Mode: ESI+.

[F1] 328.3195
328.3196, 1.00 precursor
311.2915, 0.10 C20H39O2+
310.3082, 0.08 C20H40NO+
95.0873, 0.04
280.2405, 0.03
267.2654, 0.03 C18H35O+
85.1014, 0.02 C6H13+
312.3047, 0.02
123.1192, 0.02
97.1005, 0.02 C7H13+
109.1019, 0.02 C8H13+
113.1324, 0.02 C8H17+
111.1231, 0.01
310.2739, 0.01
100.1223, 0.01
326.2734, 0.01
249.2491, 0.01
326.3711, 0.01
269.3074, 0.01
101.0604, 0.01 C5H9O2+
243.1875, 0.01
279.0838, 0.01
148.1214, 0.01
124.1187, 0.01
137.1318, 0.01 C10H17+
135.1211, 0.01
184.2041, 0.01 C12H26N+
186.1489, 0.01 C10H20NO2+
What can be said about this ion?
[M+H]+ of C20H41NO2; a weak lead is NAE 18:0, CCCCCCCCCCCCCCCCCC(=O)NCCO or something close to it. Likely class: Organonitrogen compounds. (p = 0.56). It comes off at 7.3 min.
Structure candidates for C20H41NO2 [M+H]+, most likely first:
  NAE 18:0, CCCCCCCCCCCCCCCCCC(=O)NCCO 0.56
  not listed 0.44

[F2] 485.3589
313.2721, 1.00 C19H37O3+
314.2749, 0.30
485.3611, 0.20 precursor
341.3001, 0.18 C21H41O3+
155.0077, 0.11
445.2618, 0.10
342.3098, 0.07
482.4090, 0.07
483.3778, 0.06
482.3694, 0.05
315.2913, 0.05 C19H39O3+
393.2381, 0.04
85.1031, 0.04
229.0374, 0.04
95.0841, 0.04
247.0498, 0.04
482.3255, 0.04
483.3228, 0.04
299.2570, 0.04
173.0233, 0.03
449.2613, 0.03
394.2357, 0.03
483.2842, 0.03
427.2492, 0.03
467.2833, 0.03
202.0558, 0.03
464.3151, 0.03
198.1472, 0.02
What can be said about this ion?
Best ion formula, uncertain: C31H49O4+. A better scan would help confirm this. (p = 0.76). It comes off at 7.3 min.

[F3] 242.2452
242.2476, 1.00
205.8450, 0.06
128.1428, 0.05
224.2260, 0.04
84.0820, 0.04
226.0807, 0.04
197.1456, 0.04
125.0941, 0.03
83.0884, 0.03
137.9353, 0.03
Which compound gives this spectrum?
Best ion formula, uncertain: C15H32NO+. A better scan would help confirm this. It comes off at 7.4 min.

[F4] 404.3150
166.0838, 1.00 C9H12NO2+
120.0798, 0.82 C8H10N+
404.3141, 0.32 precursor
358.3090, 0.17 C24H40NO+
149.0229, 0.08 C8H5O3+
103.0612, 0.08
167.0750, 0.08
226.0885, 0.07
127.1103, 0.06 C8H15O+
402.2682, 0.06
161.1274, 0.06
240.2720, 0.06
97.1014, 0.06 C7H13+
108.0331, 0.06
109.1002, 0.05 C8H13+
358.2668, 0.05
107.0039, 0.05
207.1123, 0.05
267.2173, 0.05
402.3429, 0.05
325.1154, 0.05
402.2116, 0.05
141.1610, 0.04
234.0842, 0.04
319.2134, 0.04
333.3047, 0.04
131.0052, 0.04
360.3351, 0.04
Identity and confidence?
[M+H]+ of C25H41NO3; probably Phe-C16:0, CCCCCCCCCCCCCCCC(=O)NC(Cc1ccccc1)C(=O)O or a near isomer. Likely class: Carboxylic acids and derivatives. (p = 0.74). It comes off at 7.4 min.
Structure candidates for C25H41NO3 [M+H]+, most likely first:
  Phe-C16:0, CCCCCCCCCCCCCCCC(=O)NC(Cc1ccccc1)C(=O)O 0.45
  not listed 0.55

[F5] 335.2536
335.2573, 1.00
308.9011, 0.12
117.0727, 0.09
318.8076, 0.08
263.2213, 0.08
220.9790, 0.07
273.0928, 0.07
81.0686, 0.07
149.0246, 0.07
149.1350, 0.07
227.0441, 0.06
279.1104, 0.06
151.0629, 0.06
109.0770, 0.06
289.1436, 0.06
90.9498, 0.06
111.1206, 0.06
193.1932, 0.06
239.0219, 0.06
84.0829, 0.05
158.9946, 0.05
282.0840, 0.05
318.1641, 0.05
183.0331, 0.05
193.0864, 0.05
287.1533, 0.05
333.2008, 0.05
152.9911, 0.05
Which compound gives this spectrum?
The ion is C19H36NaO3+. Another ion of the same compound would help confirm this. It comes off at 7.3 min.

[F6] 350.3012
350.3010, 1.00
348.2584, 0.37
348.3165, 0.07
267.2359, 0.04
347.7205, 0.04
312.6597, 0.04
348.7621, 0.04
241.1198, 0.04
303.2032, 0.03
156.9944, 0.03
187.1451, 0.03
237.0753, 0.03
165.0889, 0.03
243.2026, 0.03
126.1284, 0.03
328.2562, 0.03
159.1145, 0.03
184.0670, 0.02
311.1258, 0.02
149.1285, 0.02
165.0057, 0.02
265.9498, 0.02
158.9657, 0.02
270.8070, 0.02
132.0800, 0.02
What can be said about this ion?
Best ion formula, uncertain: C22H40NO2+. A better scan would help confirm this. It comes off at 7.3 min.

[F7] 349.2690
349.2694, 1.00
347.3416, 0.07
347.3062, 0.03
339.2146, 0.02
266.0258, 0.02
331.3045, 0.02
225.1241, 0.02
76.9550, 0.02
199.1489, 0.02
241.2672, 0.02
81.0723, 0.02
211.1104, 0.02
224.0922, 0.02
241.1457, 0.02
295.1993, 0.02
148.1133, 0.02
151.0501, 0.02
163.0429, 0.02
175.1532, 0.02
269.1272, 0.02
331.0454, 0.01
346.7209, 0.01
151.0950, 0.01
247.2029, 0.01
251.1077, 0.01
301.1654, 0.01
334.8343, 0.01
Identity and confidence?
Best ion formula, uncertain: C22H37O3+. A better scan would help confirm this. It comes off at 7.1 min.

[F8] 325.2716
279.2293, 1.00 C18H31O2+
311.2932, 0.38
310.3041, 0.31
280.2322, 0.28
325.2757, 0.24 precursor
95.0853, 0.16 C7H11+
139.1128, 0.16 C9H15O+
231.1583, 0.15
81.0686, 0.12 C6H9+
159.1132, 0.12
261.2209, 0.11 C18H29O+
281.2340, 0.10
195.1298, 0.09
208.1733, 0.08
86.0924, 0.08
94.0644, 0.07
181.1190, 0.06
82.0767, 0.06
90.9797, 0.06
267.2718, 0.06
101.0623, 0.06
221.1383, 0.06
225.0319, 0.06
269.1190, 0.06
93.0628, 0.06
145.1060, 0.06
79.0567, 0.05
123.1132, 0.05
Annotation?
Best ion formula, uncertain: C20H37O3+. (p = 0.53). It comes off at 7.3 min.

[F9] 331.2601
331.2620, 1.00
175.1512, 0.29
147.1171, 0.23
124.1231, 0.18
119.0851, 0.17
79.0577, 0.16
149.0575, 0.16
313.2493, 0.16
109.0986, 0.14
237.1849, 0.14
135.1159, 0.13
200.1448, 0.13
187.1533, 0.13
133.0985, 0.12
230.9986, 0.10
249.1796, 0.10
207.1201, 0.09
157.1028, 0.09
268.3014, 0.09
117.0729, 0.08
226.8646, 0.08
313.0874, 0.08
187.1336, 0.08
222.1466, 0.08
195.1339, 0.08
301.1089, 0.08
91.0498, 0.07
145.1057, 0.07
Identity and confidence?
The ion is C22H35O2+. It comes off at 7.2 min.

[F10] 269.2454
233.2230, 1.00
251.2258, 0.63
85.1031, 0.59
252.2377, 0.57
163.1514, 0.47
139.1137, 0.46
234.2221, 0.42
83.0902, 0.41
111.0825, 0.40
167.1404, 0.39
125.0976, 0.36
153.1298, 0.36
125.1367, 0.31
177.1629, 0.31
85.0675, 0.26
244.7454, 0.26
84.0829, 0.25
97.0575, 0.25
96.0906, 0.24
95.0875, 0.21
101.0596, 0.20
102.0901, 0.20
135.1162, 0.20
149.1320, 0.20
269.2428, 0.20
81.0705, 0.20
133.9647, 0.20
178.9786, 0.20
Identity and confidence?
Best ion formula, uncertain: C17H33O2+. Some main peaks are unassigned, so the spectrum may be mixed. It comes off at 7.3 min.

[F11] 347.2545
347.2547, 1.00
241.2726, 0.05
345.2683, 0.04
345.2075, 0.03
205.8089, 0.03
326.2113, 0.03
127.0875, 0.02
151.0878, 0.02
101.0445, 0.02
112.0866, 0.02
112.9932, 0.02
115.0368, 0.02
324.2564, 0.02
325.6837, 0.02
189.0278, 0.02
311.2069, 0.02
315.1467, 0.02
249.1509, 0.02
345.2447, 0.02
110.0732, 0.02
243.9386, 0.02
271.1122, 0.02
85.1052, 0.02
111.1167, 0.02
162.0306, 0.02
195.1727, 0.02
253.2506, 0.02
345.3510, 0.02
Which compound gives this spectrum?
Best ion formula, uncertain: C22H35O3+. A better scan would help confirm this. It comes off at 7.3 min.

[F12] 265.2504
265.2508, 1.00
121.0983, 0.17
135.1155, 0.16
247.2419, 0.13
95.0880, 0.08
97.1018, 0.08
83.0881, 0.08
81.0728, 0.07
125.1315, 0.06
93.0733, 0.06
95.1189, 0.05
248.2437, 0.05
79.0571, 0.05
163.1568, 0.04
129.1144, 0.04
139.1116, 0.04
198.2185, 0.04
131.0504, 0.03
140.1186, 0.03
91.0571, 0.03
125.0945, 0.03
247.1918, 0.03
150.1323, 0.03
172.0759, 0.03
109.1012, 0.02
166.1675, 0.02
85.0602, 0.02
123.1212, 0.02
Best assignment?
The ion is C18H33O+. May be an in-source fragment. It comes off at 7.1 min.

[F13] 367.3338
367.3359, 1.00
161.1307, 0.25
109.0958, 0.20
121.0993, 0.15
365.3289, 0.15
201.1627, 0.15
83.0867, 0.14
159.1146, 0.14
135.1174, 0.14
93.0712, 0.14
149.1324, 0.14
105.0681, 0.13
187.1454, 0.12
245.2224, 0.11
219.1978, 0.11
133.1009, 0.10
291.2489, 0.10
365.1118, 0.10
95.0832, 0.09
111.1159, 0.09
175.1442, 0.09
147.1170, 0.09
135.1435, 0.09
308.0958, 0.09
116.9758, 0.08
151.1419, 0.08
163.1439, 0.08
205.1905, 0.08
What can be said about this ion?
Best ion formula, uncertain: C27H43+. It comes off at 7.3 min.

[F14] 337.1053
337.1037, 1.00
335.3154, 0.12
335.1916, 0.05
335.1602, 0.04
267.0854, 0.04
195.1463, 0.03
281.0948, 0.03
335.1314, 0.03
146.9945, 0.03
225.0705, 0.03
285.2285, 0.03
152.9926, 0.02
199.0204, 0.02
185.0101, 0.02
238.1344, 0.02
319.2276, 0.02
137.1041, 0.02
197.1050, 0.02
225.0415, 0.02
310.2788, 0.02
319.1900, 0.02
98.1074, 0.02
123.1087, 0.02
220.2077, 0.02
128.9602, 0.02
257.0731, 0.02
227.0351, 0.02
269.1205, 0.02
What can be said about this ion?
Best ion formula, uncertain: C18H18NaO5+. A better scan would help confirm this. It comes off at 7.2 min.

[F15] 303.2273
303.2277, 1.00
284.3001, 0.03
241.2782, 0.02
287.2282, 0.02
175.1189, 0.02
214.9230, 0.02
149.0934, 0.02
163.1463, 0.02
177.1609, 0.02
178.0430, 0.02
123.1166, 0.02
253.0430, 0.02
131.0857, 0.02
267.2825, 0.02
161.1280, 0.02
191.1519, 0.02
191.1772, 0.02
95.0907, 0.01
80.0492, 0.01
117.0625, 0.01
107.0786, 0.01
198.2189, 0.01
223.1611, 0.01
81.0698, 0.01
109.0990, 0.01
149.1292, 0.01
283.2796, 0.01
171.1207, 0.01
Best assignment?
Best ion formula, uncertain: C20H31O2+. A better scan would help confirm this. It comes off at 7.1 min.

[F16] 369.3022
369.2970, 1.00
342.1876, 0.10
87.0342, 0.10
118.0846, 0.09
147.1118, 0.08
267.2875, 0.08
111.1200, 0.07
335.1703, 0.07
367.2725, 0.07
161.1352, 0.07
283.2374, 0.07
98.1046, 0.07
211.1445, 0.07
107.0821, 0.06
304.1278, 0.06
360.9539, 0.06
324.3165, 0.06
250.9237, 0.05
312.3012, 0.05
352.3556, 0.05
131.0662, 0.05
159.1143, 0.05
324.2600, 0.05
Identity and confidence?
Best ion formula, uncertain: C22H41O4+. A better scan would help confirm this. It comes off at 7.2 min.

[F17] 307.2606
307.2622, 1.00 precursor
95.0863, 0.39 C7H11+
81.0712, 0.24 C6H9+
109.0995, 0.14 C8H13+
223.1693, 0.13 C14H23O2+
151.1477, 0.12 C11H19+
123.1177, 0.11 C9H15+
137.1321, 0.11 C10H17+
237.1870, 0.08
289.2523, 0.08 C20H33O+
165.1624, 0.08 C12H21+
135.1156, 0.07 C10H15+
181.1209, 0.07 C11H17O2+
187.1426, 0.07
209.1544, 0.07 C13H21O2+
193.1590, 0.06 C13H21O+
177.1614, 0.06 C13H21+
179.1762, 0.06
195.1334, 0.06
107.0874, 0.06
133.0979, 0.05
97.1020, 0.05 C7H13+
110.1067, 0.05
119.0867, 0.04 C9H11+
271.2415, 0.04 C20H31+
79.0548, 0.04 C6H7+
167.1051, 0.04 C10H15O2+
161.1332, 0.04 C12H17+
Identity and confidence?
Likely formula C20H34O2 ([M+H]+, ion C20H35O2+). (p = 0.78). It comes off at 7.3 min.

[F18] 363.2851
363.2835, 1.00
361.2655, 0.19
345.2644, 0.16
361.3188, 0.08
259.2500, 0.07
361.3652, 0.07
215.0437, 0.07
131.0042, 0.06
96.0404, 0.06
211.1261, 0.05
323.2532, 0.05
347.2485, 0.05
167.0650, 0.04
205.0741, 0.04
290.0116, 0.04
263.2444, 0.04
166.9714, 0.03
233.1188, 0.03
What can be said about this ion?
Best ion formula, uncertain: C21H40NaO3+. Another ion of the same compound would help confirm this. It comes off at 7.4 min.

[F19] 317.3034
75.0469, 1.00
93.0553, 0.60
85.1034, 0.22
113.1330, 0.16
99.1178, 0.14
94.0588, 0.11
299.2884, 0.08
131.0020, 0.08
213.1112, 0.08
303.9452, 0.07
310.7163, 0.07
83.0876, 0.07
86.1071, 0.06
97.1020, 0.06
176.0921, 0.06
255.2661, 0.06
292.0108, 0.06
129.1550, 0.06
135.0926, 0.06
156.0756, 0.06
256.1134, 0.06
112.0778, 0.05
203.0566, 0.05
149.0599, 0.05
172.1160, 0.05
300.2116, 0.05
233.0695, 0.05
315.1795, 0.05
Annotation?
Likely formula C19H40O3 ([M+H]+, ion C19H41O3+). Some main peaks are unassigned, so the spectrum may be mixed. It comes off at 7.4 min.

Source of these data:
Species: Homo sapiens
Acquired on: impact
Time: day 12
Material: feces
Method: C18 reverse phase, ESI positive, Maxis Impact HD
Clinical group: healthy
Extract: ethanol-water (9:1)
Dataset: Malawi Legume Study
Keywords: Stool, metabolomics
